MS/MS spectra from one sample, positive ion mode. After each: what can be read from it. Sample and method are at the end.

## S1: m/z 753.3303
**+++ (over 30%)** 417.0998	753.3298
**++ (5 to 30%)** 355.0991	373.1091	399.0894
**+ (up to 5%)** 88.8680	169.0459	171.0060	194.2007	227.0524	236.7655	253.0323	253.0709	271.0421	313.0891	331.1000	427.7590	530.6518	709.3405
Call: Likely formula C35H54O16 ([M+Na]+, ion C35H54NaO16+). Class: Prenol lipids. (p = 0.89). It comes off at 4.9 min.
Peaks:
- 753.3298 = precursor
- 709.3405 = C34H54NaO14+ (CO2 lost)
- 417.0998 = C15H22NaO12+
- 399.0894 = C15H20NaO11+
- 355.0991 = C14H20NaO9+
- 331.1000 = C12H20NaO9+
- 313.0891 = C12H18NaO8+
- 271.0421 = C9H12NaO8+
- 253.0709 = C12H13O6+
- 253.0323 = C9H10NaO7+
- 227.0524 = C8H12NaO6+

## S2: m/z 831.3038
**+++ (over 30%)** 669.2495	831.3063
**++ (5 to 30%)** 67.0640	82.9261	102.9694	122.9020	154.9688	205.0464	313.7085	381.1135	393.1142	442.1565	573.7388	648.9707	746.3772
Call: Likely formula C39H52O18 ([M+Na]+, ion C39H52NaO18+). Class: Lignan glycosides. A better scan would help confirm this. (p = 0.89). It comes off at 4.9 min.
Peaks:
- 831.3063 = precursor
- 669.2495 = C33H42NaO13+
- 381.1135 = C25H17O4+
- 205.0464 = C9H10NaO4+

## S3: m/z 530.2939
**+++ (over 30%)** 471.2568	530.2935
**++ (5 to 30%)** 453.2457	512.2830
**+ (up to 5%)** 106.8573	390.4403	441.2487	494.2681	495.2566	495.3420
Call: Ion formula probably C26H44NO10+. A better scan would help confirm this. It comes off at 5.0 min.

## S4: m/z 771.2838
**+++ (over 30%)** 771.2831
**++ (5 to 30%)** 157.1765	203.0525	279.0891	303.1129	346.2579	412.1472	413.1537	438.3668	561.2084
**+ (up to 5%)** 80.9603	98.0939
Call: Likely formula C37H48O16 ([M+Na]+, ion C37H48NaO16+). A better scan would help confirm this. (p = 0.79). It comes off at 5.1 min.
Possible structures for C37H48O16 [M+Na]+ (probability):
- COc1cc(C(OC2OC(CO)C(O)C(O)C2O)C(CO)Oc2c(OC)cc(C3Oc4c(OC)cc(CCCO)cc4C3CO)cc2OC)ccc1O (in silico) (0.08)
- COc1cc(C(O)C(COC2OC(CO)C(O)C(O)C2O)Oc2c(OC)cc(C3Oc4c(OC)cc(CCCO)cc4C3CO)cc2OC)ccc1O (in silico) (0.03)
- other (0.89)
Peaks:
- 771.2831 = precursor
- 561.2084 = C30H34NaO9+
- 412.1472 = C30H20O2+•
- 203.0525 = C6H12NaO6+

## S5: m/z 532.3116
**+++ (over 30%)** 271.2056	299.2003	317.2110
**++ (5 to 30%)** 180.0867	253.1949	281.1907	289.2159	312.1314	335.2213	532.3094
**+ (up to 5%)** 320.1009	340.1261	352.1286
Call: Likely formula C26H42O10 ([M+NH4]+, ion C26H46NO10+). Some main peaks are unassigned, so the spectrum may be mixed. It comes off at 5.2 min.

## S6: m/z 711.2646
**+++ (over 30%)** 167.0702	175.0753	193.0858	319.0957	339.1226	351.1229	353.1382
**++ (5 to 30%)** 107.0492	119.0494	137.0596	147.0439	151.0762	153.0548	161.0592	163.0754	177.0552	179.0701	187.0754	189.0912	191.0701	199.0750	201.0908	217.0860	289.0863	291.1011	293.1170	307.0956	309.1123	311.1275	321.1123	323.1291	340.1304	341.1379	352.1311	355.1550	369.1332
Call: Ion formula probably C37H43O14+. (p = 0.88). It comes off at 5.2 min.
Peaks:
- 369.1332 = C21H21O6+
- 355.1550 = C21H23O5+
- 353.1382 = C21H21O5+
- 352.1311 = C21H20O5+•
- 351.1229 = C21H19O5+
- 341.1379 = C20H21O5+
- 340.1304 = C20H20O5+•
- 339.1226 = C20H19O5+
- 323.1291 = C20H19O4+
- 321.1123 = C20H17O4+
- 319.0957 = C20H15O4+
- 311.1275 = C19H19O4+
- 309.1123 = C19H17O4+
- 307.0956 = C19H15O4+
- 293.1170 = C19H17O3+
- 291.1011 = C19H15O3+
- 289.0863 = C19H13O3+
- 217.0860 = C13H13O3+
- 201.0908 = C13H13O2+
- 199.0750 = C13H11O2+
- 193.0858 = C11H13O3+
- 191.0701 = C11H11O3+
- 189.0912 = C12H13O2+
- 187.0754 = C12H11O2+
- 179.0701 = C10H11O3+
- 177.0552 = C10H9O3+
- 175.0753 = C11H11O2+
- 167.0702 = C9H11O3+
- 163.0754 = C10H11O2+
- 161.0592 = C10H9O2+
- 153.0548 = C8H9O3+
- 151.0762 = C9H11O2+
- 147.0439 = C9H7O2+
- 137.0596 = C8H9O2+
- 119.0494 = C8H7O+
- 107.0492 = C7H7O+

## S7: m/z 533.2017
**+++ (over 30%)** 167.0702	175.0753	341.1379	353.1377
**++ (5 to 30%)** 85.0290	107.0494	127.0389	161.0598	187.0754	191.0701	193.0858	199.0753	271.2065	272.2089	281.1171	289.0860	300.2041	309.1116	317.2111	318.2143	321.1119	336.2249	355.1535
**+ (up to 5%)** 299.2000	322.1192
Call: Tentatively COc1cc(C2Oc3c(OC)cc(C=CCO)cc3C2COC2OC(CO)C(O)C(O)C2O)cc(OC)c1O or a related isomer (C27H34O12, [M+H-H2O]+). Class: 2-arylbenzofuran flavonoids. (p = 0.51). It comes off at 5.2 min.
Peaks:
- 355.1535 = C21H23O5+
- 353.1377 = C21H21O5+
- 341.1379 = C20H21O5+
- 321.1119 = C20H17O4+
- 317.2111 = C20H29O3+
- 309.1116 = C19H17O4+
- 299.2000 = C20H27O2+
- 289.0860 = C19H13O3+
- 281.1171 = C18H17O3+
- 271.2065 = C19H27O+
- 199.0753 = C13H11O2+
- 193.0858 = C11H13O3+
- 191.0701 = C11H11O3+
- 187.0754 = C12H11O2+
- 175.0753 = C11H11O2+
- 167.0702 = C9H11O3+
- 161.0598 = C10H9O2+
- 127.0389 = C6H7O3+
- 107.0494 = C7H7O+
- 85.0290 = C4H5O2+

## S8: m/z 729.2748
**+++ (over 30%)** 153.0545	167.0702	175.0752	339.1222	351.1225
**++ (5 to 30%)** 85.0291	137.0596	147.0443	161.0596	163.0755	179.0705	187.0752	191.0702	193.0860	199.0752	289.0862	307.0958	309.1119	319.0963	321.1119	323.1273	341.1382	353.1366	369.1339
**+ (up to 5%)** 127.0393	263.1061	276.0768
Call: Likely formula C37H44O15 ([M+H]+, ion C37H45O15+). (p = 0.72). It comes off at 5.2 min.
Peaks:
- 369.1339 = C21H21O6+
- 351.1225 = C21H19O5+
- 341.1382 = C20H21O5+
- 339.1222 = C20H19O5+
- 323.1273 = C20H19O4+
- 321.1119 = C20H17O4+
- 319.0963 = C20H15O4+
- 309.1119 = C19H17O4+
- 307.0958 = C19H15O4+
- 289.0862 = C19H13O3+
- 263.1061 = C18H15O2+
- 199.0752 = C13H11O2+
- 193.0860 = C11H13O3+
- 191.0702 = C11H11O3+
- 187.0752 = C12H11O2+
- 179.0705 = C10H11O3+
- 175.0752 = C11H11O2+
- 167.0702 = C9H11O3+
- 163.0755 = C10H11O2+
- 161.0596 = C10H9O2+
- 153.0545 = C8H9O3+
- 147.0443 = C9H7O2+
- 137.0596 = C8H9O2+
- 127.0393 = C6H7O3+
- 85.0291 = C4H5O2+

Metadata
Sample origin: Stokesia
Acquired on: Orbitrap Fusion
Study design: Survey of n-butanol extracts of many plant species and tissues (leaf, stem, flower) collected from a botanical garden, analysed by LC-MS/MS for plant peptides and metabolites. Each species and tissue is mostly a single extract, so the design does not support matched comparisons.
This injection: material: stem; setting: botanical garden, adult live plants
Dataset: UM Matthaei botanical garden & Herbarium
